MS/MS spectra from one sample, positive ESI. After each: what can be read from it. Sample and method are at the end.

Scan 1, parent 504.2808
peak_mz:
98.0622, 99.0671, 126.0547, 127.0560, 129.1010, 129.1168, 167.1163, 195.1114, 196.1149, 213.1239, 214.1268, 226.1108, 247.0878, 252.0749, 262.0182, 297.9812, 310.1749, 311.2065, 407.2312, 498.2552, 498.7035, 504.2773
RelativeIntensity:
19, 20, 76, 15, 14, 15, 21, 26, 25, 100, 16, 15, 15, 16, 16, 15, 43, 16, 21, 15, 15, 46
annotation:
-, -, C6H8NO2+, -, -, -, C7H13N5+•, -, -, C10H17N2O3+, -, C14H14N2O+•, C16H11N2O+, -, -, -, C15H24N3O4+, C15H27N4O3+, -, -, -, C25H38N5O6+ (precursor)
Annotation?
Tentative composition C25H38N5O6+. Eluted at 166 s.

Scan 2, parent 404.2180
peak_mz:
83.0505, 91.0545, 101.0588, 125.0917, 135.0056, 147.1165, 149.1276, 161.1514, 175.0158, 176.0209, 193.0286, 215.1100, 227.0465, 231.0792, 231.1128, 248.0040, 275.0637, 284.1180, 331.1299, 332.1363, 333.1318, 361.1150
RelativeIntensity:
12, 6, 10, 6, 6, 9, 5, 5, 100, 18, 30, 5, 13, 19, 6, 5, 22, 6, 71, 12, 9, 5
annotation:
-, C7H7+, C5H9O2+, -, -, C11H15+, -, -, C6H8O4P+, -, -, -, -, C10H16O4P+, C11H20O3P+, -, -, -, C15H24O6P+, C15H25O6P+•, -, -
Identity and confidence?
Tentative composition C19H35NO6P+. Eluted at 363 s.
Chance of each structure for C19H31O6P [M+NH4]+: CC(C)(C)c1ccc(OP2(=O)OCC(CO)(CO)CO2)c(C(C)(C)C)c1 (in silico), p=0.16; not listed, p=0.84

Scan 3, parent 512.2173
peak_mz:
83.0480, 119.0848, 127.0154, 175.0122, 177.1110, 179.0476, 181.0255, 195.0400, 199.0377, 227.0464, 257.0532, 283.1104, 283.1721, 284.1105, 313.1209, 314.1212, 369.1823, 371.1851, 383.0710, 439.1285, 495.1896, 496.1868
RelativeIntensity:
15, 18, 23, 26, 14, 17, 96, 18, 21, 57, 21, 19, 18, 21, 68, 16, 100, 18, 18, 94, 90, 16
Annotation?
Precursor loses NH3 to 495.1896. Small ions: 119.0848 C9H11+. Formula candidates: C25H35N3NaO5S+ 0.15. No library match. Eluted at 378 s.

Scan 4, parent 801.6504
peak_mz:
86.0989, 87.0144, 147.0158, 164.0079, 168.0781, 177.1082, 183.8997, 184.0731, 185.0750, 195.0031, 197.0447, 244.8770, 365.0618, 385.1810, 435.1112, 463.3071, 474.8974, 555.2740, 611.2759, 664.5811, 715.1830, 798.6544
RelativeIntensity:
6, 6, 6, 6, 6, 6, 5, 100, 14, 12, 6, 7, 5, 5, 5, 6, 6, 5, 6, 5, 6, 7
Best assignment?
Tentatively the lipid PC O-38:2 (C46H90NO7P, [M+H]+). What was isolated is the M+1 isotope of that ion. Eluted at 488 s.

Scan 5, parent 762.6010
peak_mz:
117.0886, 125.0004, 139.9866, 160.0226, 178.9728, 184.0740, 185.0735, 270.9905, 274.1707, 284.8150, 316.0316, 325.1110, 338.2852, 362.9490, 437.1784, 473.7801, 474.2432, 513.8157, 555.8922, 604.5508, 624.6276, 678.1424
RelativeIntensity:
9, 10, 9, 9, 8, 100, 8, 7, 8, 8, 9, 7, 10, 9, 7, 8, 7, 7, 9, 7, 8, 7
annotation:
-, C2H6O4P+, -, -, C4H4O6P+, -, -, -, -, -, -, -, C24H36N+, -, -, -, -, -, -, -, C40H82NO3+, -
Best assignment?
Likely formula C42H84NO8P ([M+H]+, ion C42H85NO8P+). Class: Glycerophospholipids. Eluted at 561 s.

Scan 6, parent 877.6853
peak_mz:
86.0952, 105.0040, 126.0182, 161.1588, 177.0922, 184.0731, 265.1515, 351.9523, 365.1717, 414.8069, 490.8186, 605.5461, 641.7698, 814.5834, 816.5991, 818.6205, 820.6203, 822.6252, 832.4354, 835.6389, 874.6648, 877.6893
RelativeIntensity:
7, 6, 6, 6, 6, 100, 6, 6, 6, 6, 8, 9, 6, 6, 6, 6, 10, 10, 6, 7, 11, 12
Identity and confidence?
Tentatively the lipid PC O-44:6 (C52H94NO7P, [M+H]+). What was isolated is the M+1 isotope of that ion. Eluted at 573 s.

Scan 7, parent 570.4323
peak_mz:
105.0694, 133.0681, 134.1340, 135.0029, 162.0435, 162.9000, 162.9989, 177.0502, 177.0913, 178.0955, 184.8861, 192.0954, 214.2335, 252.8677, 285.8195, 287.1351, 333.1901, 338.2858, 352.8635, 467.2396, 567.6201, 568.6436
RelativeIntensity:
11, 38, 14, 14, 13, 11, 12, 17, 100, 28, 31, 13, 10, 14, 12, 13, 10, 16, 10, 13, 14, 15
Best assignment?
Small ions: 105.0694 C8H9+. Formula: undetermined. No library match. Eluted at 591 s.

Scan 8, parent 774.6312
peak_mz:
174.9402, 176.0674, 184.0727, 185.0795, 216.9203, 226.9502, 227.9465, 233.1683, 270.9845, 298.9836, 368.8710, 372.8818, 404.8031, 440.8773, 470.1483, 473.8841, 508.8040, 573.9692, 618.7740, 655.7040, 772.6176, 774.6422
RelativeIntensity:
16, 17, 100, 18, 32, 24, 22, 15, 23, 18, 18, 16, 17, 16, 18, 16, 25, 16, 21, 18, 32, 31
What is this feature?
Tentative composition C44H89NO7P+. This scan alone may not settle the call. Much of the strong signal is not assigned to this ion. Eluted at 786 s.

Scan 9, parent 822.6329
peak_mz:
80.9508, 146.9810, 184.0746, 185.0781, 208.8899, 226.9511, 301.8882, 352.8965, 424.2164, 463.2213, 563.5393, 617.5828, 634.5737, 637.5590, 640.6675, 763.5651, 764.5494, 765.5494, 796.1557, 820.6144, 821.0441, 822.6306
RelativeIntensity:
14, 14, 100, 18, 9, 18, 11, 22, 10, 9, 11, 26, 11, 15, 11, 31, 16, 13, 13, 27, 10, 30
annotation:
-, C2H5NaO4P+, -, -, -, -, -, -, -, -, -, -, -, C43H73O3+, -, C43H81NaO7P+, -, -, -, -, -, C46H90NNaO7P+ (precursor)
What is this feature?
Tentative composition C46H90NNaO7P+. Another ion of the same compound would help confirm this. Eluted at 795 s.

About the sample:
Sample origin: Homo sapiens
Mass spectrometer: maXis
Study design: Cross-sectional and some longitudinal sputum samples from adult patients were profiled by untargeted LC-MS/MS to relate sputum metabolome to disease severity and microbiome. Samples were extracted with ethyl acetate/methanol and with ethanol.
Method: C18 reversed-phase, positive ESI, maXis qTOF
Material: mouth rinse
Title: Cross Sectional CF Sputum Samples
Tags: cystic fibrosis, sputum
Repository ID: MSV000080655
